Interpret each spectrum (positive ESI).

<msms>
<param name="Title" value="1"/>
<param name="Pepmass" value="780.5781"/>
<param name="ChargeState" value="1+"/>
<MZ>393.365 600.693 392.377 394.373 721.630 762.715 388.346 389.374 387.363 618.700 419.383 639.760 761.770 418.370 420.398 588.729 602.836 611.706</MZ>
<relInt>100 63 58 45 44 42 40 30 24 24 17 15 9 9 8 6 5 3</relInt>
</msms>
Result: Tentative composition C45H81NO7P+. The selected precursor is its M+2 isotope peak. RT 3506 s.

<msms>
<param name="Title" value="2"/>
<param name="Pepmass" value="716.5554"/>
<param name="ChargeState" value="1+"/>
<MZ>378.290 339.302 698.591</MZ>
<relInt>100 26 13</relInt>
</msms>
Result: Tentative composition C40H79NO7P+. Class: Glycerophospholipids. RT 3521 s.

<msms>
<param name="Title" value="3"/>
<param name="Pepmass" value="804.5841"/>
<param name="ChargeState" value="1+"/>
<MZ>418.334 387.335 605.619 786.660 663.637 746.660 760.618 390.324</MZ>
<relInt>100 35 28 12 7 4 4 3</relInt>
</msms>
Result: The ion is C47H83NO7P+. Class: Glycerophospholipids. This scan alone may not settle the call. RT 3523 s.

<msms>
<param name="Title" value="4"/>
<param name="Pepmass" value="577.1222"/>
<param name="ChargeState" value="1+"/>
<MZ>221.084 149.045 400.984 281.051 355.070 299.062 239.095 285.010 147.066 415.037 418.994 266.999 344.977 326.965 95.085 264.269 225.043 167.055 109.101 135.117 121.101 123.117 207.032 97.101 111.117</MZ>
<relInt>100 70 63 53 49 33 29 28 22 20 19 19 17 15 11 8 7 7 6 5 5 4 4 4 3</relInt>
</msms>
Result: Small ions: 135.117 C10H15+, 109.101 C8H13+, 95.085 C7H11+. RT 3526 s.

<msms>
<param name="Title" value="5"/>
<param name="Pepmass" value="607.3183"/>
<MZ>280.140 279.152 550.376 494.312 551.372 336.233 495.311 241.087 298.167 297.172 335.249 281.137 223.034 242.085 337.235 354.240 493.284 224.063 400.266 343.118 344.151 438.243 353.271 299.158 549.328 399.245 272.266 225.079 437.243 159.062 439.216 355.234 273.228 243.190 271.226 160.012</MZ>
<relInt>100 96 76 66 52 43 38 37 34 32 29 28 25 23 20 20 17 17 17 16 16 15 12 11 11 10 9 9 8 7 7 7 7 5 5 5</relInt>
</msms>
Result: Tentative composition C33H51O6P2+. The selected precursor is its M+2 isotope peak. RT 3482 s.

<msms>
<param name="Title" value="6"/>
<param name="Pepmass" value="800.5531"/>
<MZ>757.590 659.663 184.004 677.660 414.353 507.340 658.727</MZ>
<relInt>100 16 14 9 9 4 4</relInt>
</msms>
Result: Tentative composition C45H80NNaO7P+. This scan alone may not settle the call. RT 3518 s.

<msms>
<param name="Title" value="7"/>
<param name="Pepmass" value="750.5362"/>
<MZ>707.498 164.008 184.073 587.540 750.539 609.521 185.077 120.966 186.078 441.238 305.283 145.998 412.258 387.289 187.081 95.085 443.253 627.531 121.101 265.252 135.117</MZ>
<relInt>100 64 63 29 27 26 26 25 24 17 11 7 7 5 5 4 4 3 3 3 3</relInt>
<label>"C39H73NaO7P+" "C2H8NNaO4P+" "" "" "C41H78NNaO7P+ precursor" "C39H70NaO3+" "" "" "" "" "C21H37O+" "C2H6NNaO3P+" "C20H40NNaO4P+" "C25H39O3+" "" "C7H11+" "" "" "" "" ""</label>
</msms>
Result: Tentative composition C41H78NNaO7P+. Class: Glycerophospholipids. This scan alone may not settle the call. RT 3488 s.

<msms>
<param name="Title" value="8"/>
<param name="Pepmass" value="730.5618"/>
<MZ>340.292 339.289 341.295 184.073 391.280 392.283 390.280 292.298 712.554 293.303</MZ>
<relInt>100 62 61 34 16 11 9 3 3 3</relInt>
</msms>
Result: Tentative composition C41H79NO7P+. The selected precursor is its M+2 isotope peak. RT 3482 s.

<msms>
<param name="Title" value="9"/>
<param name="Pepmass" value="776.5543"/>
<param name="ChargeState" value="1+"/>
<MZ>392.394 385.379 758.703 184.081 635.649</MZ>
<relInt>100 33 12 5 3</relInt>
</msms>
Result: The ion is C45H79NO7P+. This scan alone may not settle the call. Much of the strong signal is not assigned to this ion. RT 3480 s.

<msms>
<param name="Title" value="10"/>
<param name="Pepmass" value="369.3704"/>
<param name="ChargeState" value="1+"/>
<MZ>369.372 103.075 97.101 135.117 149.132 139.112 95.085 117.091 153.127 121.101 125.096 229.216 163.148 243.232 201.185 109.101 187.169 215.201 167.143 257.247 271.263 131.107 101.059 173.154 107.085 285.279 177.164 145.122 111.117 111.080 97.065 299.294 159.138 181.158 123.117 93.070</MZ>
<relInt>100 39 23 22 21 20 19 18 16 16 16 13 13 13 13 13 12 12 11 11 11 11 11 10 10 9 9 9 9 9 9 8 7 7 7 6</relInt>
<label>"C24H49O2+ precursor" "C5H11O2+" "C7H13+" "C10H15+" "C11H17+" "C9H15O+" "C7H11+" "C6H13O2+" "C10H17O+" "C9H13+" "C8H13O+" "C14H29O2+" "C12H19+" "C15H31O2+" "C12H25O2+" "C8H13+" "C11H23O2+" "C13H27O2+" "C11H19O+" "C16H33O2+" "C17H35O2+" "C7H15O2+" "C5H9O2+" "C10H21O2+" "C8H11+" "C18H37O2+" "C13H21+" "C8H17O2+" "C8H15+" "C7H11O+" "C6H9O+" "C19H39O2+" "C9H19O2+" "C12H21O+" "C9H15+" "C7H9+"</label>
</msms>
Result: [M+H]+ of C24H48O2; a weak lead is Methyl tricosanoate, CCCCCCCCCCCCCCCCCCCCCCC(=O)OC or something close to it. Class: Fatty Acyls. RT 3485 s.
Possible structures for C24H48O2 [M+H]+ (probability): Methyl tricosanoate, CCCCCCCCCCCCCCCCCCCCCCC(=O)OC 0.40; Ethyl docosanoate, CCCCCCCCCCCCCCCCCCCCCC(=O)OCC 0.05; other 0.55

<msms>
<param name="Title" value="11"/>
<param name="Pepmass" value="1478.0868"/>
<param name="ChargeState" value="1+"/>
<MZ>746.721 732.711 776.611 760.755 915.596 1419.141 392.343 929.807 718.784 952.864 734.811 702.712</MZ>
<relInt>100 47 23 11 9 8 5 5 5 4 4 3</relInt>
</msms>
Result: Tentative composition C82H156N2NaO14P2+. This ion alone may not settle the call. Much of the strong signal is not assigned to this ion. RT 3463 s.

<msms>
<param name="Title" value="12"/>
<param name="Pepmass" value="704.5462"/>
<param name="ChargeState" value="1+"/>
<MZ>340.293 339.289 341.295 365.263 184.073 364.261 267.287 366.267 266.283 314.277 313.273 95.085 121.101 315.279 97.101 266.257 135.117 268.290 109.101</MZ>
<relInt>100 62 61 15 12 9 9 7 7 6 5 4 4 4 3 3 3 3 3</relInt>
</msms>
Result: Tentative composition C39H77NO7P+. The selected precursor is its M+2 isotope peak. RT 3462 s.

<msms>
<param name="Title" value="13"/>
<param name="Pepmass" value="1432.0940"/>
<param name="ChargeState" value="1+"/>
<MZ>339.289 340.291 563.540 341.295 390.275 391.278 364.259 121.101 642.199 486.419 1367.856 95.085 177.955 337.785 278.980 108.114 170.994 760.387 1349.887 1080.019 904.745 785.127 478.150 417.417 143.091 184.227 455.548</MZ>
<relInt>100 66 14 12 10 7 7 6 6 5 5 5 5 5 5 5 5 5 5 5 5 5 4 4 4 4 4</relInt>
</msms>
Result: Small ions: 121.101 C9H13+, 95.085 C7H11+. RT 3481 s.

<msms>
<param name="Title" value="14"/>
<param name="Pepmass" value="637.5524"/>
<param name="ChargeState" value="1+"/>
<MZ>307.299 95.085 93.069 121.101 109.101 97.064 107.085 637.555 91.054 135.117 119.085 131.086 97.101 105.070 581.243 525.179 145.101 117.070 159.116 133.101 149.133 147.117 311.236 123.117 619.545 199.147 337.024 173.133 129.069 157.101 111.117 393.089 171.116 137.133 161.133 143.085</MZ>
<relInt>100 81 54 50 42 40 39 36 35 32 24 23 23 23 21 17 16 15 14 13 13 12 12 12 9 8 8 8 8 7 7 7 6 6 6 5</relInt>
<label>"C21H39O+" "C7H11+" "C7H9+" "C9H13+" "C8H13+" "C6H9O+" "C8H11+" "C43H73O3+ precursor" "C7H7+" "C10H15+" "C9H11+" "C10H11+" "C7H13+" "C8H9+" "" "" "C11H13+" "C9H9+" "C12H15+" "C10H13+" "C11H17+" "C11H15+" "C22H31O+" "C9H15+" "C43H71O2+" "C15H19+" "" "C13H17+" "C10H9+" "C12H13+" "C8H15+" "" "C13H15+" "C10H17+" "C12H17+" "C11H11+"</label>
</msms>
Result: Tentative composition C43H73O3+. RT 3513 s.

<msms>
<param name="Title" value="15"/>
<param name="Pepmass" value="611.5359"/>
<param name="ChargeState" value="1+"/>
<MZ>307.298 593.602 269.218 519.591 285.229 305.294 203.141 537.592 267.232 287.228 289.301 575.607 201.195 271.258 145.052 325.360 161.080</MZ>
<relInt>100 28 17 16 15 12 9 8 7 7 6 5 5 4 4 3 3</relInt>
<label>"C21H39O+" "" "" "" "" "" "" "" "C17H31O2+" "" "" "" "" "" "" "" ""</label>
</msms>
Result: Tentative composition C41H71O3+. This scan alone may not settle the call. RT 3499 s.

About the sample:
Source: Homo sapiens
Instrument: LTQ Orbitrap Velos
Preparation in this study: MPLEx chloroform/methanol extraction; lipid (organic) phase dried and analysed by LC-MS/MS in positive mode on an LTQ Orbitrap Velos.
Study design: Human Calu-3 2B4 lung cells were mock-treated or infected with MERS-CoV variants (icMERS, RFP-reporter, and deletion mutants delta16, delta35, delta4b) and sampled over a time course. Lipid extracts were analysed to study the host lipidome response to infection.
Method: lipidomics, positive mode
Treatment: MERS-CoV delta35 mutant infection
Time: 7 hours
Material: Calu-3 2B4 cells
Title: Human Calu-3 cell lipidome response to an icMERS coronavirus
